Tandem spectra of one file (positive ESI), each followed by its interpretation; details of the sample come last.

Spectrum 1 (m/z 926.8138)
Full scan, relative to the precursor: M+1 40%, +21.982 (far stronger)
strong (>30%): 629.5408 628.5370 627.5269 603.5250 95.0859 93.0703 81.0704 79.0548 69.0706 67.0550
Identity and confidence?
Best ion formula, uncertain: C59H108NO6+. Estimated probability 0.83. It comes off at 15.9 min. Energy setting: 40.
Annotated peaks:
  67.0550: C5H7+
  69.0706: C5H9+
  79.0548: C6H7+
  81.0704: C6H9+
  93.0703: C7H9+
  95.0859: C7H11+
  603.5250: C38H69NO4+•
  627.5269: C40H69NO4+•
  629.5408: C40H71NO4+•

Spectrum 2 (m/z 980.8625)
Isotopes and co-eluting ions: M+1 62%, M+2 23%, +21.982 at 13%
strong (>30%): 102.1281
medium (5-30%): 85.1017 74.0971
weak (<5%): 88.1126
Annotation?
Best ion formula, uncertain: C63H114NO6+. Estimated probability 0.81. It comes off at 15.9 min. Energy setting: 40.
Annotated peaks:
  85.1017: C6H13+

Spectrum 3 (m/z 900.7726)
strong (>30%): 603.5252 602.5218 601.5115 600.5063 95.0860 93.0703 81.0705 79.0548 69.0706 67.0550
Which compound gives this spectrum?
By mass alone: 95.0860 C7H11+, 93.0703 C7H9+, 81.0705 C6H9+, 79.0548 C6H7+, 69.0706 C5H9+, 67.0550 C5H7+. No formula scored well. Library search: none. The spectrum may be mixed. It comes off at 15.9 min. Energy setting: 40.

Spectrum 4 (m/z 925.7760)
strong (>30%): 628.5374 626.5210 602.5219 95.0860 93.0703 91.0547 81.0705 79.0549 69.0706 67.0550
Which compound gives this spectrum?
By mass alone: 95.0860 C7H11+, 93.0703 C7H9+, 91.0547 C7H7+, 81.0705 C6H9+, 79.0549 C6H7+, 69.0706 C5H9+, 67.0550 C5H7+. Often a marker: 91.0547 (benzyl or tropylium); isomers are possible. No formula scored well. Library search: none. The spectrum may be mixed. It comes off at 15.9 min. Energy setting: 40.

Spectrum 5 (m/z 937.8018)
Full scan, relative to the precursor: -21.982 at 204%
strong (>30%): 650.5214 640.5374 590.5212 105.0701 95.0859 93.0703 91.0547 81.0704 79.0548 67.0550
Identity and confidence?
By mass alone: 105.0701 C8H9+, 95.0859 C7H11+, 93.0703 C7H9+, 91.0547 C7H7+, 81.0704 C6H9+, 79.0548 C6H7+, 67.0550 C5H7+. Often a marker: 91.0547 (benzyl or tropylium); isomers are possible. No formula scored well. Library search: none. It comes off at 15.9 min. Energy setting: 40.

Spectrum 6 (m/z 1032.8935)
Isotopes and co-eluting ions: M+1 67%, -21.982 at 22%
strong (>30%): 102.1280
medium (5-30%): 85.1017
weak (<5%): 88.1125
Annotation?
Best ion formula, uncertain: C67H118NO6+. Class: Glycerolipids. Estimated probability 0.81. It comes off at 15.9 min. Energy setting: 40.
Annotated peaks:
  85.1017: C6H13+

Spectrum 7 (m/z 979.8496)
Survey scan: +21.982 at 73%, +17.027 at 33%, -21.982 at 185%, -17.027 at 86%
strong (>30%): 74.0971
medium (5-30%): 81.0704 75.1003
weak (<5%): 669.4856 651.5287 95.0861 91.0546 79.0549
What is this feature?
Ion formula C63H112NO6+; adduct and structure open. Class: Glycerolipids. The selected precursor is its M+1 isotope peak. Estimated probability 0.92. It comes off at 15.9 min. Energy setting: 40.

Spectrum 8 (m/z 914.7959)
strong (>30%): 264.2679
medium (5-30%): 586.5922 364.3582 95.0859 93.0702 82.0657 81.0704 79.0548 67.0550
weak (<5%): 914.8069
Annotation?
Best ion formula, uncertain: C58H106NO6+. The selected precursor is its M+2 isotope peak. Estimated probability 0.60. The spectrum may be mixed. It comes off at 15.9 min. Energy setting: 40.

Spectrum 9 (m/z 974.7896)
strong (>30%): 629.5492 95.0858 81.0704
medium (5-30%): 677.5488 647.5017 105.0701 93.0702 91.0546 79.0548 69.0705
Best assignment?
By mass alone: 105.0701 C8H9+, 95.0858 C7H11+, 93.0702 C7H9+, 91.0546 C7H7+, 81.0704 C6H9+, 79.0548 C6H7+, 69.0705 C5H9+. Often a marker: 91.0546 (benzyl or tropylium); isomers are possible. No formula scored well. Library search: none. The spectrum may be mixed. It comes off at 15.9 min. Energy setting: 40.

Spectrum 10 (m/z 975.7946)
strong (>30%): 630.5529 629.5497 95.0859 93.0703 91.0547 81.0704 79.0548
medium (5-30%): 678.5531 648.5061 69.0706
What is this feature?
By mass alone: 95.0859 C7H11+, 93.0703 C7H9+, 91.0547 C7H7+, 81.0704 C6H9+, 79.0548 C6H7+, 69.0706 C5H9+. Often a marker: 91.0547 (benzyl or tropylium); isomers are possible. No formula scored well. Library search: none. The spectrum may be mixed. It comes off at 15.9 min. Energy setting: 40.

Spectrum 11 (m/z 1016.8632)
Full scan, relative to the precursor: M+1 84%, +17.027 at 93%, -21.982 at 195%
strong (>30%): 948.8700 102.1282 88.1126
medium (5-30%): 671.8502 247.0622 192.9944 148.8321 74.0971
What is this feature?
Best ion formula, uncertain: C66H114NO6+. Estimated probability 0.59. It comes off at 15.9 min. Energy setting: 40.
Annotated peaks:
  247.0622: C13H11O5+

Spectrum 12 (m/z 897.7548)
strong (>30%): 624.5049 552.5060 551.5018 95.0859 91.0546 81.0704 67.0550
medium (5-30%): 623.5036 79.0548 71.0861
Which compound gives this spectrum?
By mass alone: 95.0859 C7H11+, 91.0546 C7H7+, 81.0704 C6H9+, 79.0548 C6H7+, 71.0861 C5H11+, 67.0550 C5H7+. Often a marker: 91.0546 (benzyl or tropylium); isomers are possible. No formula scored well. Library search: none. The spectrum may be mixed. It comes off at 15.9 min. Energy setting: 40.

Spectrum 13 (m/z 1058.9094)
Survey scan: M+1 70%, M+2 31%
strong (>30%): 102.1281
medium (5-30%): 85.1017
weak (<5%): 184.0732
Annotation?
By mass alone: 102.1281 C6H16N+, 85.1017 C6H13+. No formula scored well. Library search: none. It comes off at 15.9 min. Energy setting: 40.

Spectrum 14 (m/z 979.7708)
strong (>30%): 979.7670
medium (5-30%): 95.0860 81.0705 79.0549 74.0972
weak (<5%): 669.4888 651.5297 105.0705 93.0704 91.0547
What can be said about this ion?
By mass alone: 105.0705 C8H9+, 95.0860 C7H11+, 93.0704 C7H9+, 91.0547 C7H7+, 81.0705 C6H9+, 79.0549 C6H7+, 74.0972 C4H12N+. Often a marker: 91.0547 (benzyl or tropylium); isomers are possible. No formula scored well. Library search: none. The spectrum may be mixed. It comes off at 15.9 min. Energy setting: 40.

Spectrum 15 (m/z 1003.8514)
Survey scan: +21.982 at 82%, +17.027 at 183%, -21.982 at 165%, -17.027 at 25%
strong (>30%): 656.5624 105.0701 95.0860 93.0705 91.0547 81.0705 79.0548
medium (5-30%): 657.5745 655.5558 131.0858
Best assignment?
By mass alone: 131.0858 C10H11+, 105.0701 C8H9+, 95.0860 C7H11+, 93.0705 C7H9+, 91.0547 C7H7+, 81.0705 C6H9+, 79.0548 C6H7+. Often a marker: 91.0547 (benzyl or tropylium); isomers are possible. No formula scored well. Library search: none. It comes off at 15.9 min. Energy setting: 40.

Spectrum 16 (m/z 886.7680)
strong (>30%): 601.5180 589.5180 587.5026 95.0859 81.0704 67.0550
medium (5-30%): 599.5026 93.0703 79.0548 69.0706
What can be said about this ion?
By mass alone: 95.0859 C7H11+, 93.0703 C7H9+, 81.0704 C6H9+, 79.0548 C6H7+, 69.0706 C5H9+, 67.0550 C5H7+. No formula scored well. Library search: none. The spectrum may be mixed. It comes off at 16.0 min. Energy setting: 40.

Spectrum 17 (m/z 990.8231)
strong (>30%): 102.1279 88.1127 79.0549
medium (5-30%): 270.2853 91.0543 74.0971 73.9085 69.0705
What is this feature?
By mass alone: 102.1279 C6H16N+, 91.0543 C7H7+, 88.1127 C5H14N+, 79.0549 C6H7+, 74.0971 C4H12N+, 69.0705 C5H9+. Often a marker: 91.0543 (benzyl or tropylium); isomers are possible. No formula scored well. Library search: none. The spectrum may be mixed. It comes off at 16.0 min. Energy setting: 40.

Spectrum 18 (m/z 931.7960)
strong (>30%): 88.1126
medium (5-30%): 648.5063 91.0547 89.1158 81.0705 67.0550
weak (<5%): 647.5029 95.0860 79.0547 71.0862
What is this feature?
By mass alone: 91.0547 C7H7+, 88.1126 C5H14N+, 81.0705 C6H9+, 67.0550 C5H7+. No formula scored well. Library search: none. The spectrum may be mixed. It comes off at 16.0 min. Energy setting: 40.

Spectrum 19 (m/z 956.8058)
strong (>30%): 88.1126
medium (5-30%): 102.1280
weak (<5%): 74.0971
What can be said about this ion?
Best ion formula, uncertain: C63H106NO5+. Another ion of the same compound would help confirm this. Estimated probability 0.88. The spectrum may be mixed. It comes off at 16.0 min. Energy setting: 40.
Annotated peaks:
  88.1126: C5H14N+
  102.1280: C6H16N+

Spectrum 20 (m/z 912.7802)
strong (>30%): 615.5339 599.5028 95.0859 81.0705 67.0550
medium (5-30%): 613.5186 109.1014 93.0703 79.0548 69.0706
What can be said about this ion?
Best ion formula, uncertain: C58H104NO6+. The spectrum may be mixed. It comes off at 16.0 min. Energy setting: 40.

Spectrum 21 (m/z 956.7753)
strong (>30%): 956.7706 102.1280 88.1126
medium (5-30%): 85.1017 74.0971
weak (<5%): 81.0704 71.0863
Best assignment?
Ion formula C61H104NaO6+; adduct and structure open. The selected precursor is its M+1 isotope peak. The spectrum may be mixed. It comes off at 16.0 min. Energy setting: 40.

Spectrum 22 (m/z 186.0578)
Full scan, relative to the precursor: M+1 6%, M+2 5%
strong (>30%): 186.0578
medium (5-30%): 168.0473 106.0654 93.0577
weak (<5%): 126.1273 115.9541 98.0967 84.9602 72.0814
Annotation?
Best ion formula, uncertain: C8H12NO2S+. This spectrum alone may not be enough to confirm it. Estimated probability 0.84. It comes off at 16.0 min. Energy setting: 40.
Annotated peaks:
  72.0814: C4H10N+
  93.0577: C6H7N+•
  106.0654: C7H8N+ loss of CH4O2S
  168.0473: C8H10NOS+ loss of H2O
  186.0578: C8H12NO2S+ precursor

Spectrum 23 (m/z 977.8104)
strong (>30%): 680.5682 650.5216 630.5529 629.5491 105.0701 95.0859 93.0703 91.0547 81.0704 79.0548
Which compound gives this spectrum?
By mass alone: 105.0701 C8H9+, 95.0859 C7H11+, 93.0703 C7H9+, 91.0547 C7H7+, 81.0704 C6H9+, 79.0548 C6H7+. Often a marker: 91.0547 (benzyl or tropylium); isomers are possible. No formula scored well. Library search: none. The spectrum may be mixed. It comes off at 16.0 min. Energy setting: 40.

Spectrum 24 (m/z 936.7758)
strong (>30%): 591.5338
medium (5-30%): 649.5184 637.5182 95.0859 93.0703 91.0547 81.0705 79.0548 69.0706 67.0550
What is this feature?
By mass alone: 95.0859 C7H11+, 93.0703 C7H9+, 91.0547 C7H7+, 81.0705 C6H9+, 79.0548 C6H7+, 69.0706 C5H9+, 67.0550 C5H7+. Often a marker: 91.0547 (benzyl or tropylium); isomers are possible. No formula scored well. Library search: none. The spectrum may be mixed. It comes off at 16.0 min. Energy setting: 40.

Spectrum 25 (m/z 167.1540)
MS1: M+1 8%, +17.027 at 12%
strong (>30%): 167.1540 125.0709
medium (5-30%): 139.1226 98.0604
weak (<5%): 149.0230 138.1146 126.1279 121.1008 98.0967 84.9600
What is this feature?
Best ion formula, uncertain: C10H19N2+. It comes off at 16.0 min. Energy setting: 40.

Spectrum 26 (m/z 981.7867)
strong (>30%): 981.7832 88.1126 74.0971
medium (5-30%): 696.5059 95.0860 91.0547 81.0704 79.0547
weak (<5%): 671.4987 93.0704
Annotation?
By mass alone: 95.0860 C7H11+, 93.0704 C7H9+, 91.0547 C7H7+, 88.1126 C5H14N+, 81.0704 C6H9+, 79.0547 C6H7+, 74.0971 C4H12N+. No formula scored well. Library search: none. The spectrum may be mixed. It comes off at 16.1 min. Energy setting: 40.

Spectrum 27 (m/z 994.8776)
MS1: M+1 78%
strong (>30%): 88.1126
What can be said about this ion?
Best ion formula, uncertain: C64H116NO6+. Estimated probability 0.74. It comes off at 16.1 min. Energy setting: 40.

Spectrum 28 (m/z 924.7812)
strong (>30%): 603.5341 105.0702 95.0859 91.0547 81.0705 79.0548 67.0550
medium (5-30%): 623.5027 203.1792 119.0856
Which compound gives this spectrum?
By mass alone: 119.0856 C9H11+, 105.0702 C8H9+, 95.0859 C7H11+, 91.0547 C7H7+, 81.0705 C6H9+, 79.0548 C6H7+, 67.0550 C5H7+. Often a marker: 91.0547 (benzyl or tropylium); isomers are possible. No formula scored well. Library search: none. The spectrum may be mixed. It comes off at 16.1 min. Energy setting: 40.

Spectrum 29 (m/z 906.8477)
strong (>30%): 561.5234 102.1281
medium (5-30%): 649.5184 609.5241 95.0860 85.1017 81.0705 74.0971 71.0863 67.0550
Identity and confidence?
Ion formula C57H112NO6+; adduct and structure open. Class: Glycerolipids. A better scan would help confirm this. Estimated probability 0.91. The spectrum may be mixed. It comes off at 16.1 min. Energy setting: 40.
Annotated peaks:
  67.0550: C5H7+
  71.0863: C5H11+
  81.0705: C6H9+
  85.1017: C6H13+
  95.0860: C7H11+
  561.5234: C37H69O3+

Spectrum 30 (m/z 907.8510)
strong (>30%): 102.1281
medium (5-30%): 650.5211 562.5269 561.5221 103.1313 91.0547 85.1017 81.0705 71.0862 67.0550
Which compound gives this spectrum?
Ion formula C57H112NO6+; adduct and structure open. Class: Glycerolipids. The selected precursor is its M+1 isotope peak. Estimated probability 0.91. The spectrum may be mixed. It comes off at 16.1 min. Energy setting: 40.

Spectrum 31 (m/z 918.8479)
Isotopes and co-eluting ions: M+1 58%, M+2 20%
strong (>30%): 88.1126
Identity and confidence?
Best ion formula, uncertain: C58H112NO6+. Estimated probability 0.82. It comes off at 16.1 min. Energy setting: 40.

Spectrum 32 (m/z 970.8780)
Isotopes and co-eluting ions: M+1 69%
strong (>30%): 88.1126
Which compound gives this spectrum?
Best ion formula, uncertain: C62H116NO6+. A better scan would help confirm this. Estimated probability 0.86. It comes off at 16.1 min. Energy setting: 40.

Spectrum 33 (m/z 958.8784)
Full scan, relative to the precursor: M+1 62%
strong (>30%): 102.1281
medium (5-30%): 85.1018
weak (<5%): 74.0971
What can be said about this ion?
Best ion formula, uncertain: C61H116NO6+. Class: Glycerolipids. Estimated probability 0.88. It comes off at 16.1 min. Energy setting: 40.
Annotated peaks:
  85.1018: C6H13+

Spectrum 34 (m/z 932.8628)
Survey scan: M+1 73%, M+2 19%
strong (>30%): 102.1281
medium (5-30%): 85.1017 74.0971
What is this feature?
Best ion formula, uncertain: C59H114NO6+. Estimated probability 0.80. It comes off at 16.1 min. Energy setting: 40.
Annotated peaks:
  85.1017: C6H13+

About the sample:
Organism: Mus musculus
Instrument: Thermo Q Exactive Plus Orbitrap
Study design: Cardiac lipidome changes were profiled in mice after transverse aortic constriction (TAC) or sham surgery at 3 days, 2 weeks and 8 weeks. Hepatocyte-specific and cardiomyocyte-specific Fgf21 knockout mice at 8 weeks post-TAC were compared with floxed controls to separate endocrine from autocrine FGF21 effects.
Genotype: Fgf21 floxed control (wild type)
Time: 2 weeks post-surgery
Material: heart
Method: positive ion mode, reversed phase C18
Treatment: sham surgery (control)
Project: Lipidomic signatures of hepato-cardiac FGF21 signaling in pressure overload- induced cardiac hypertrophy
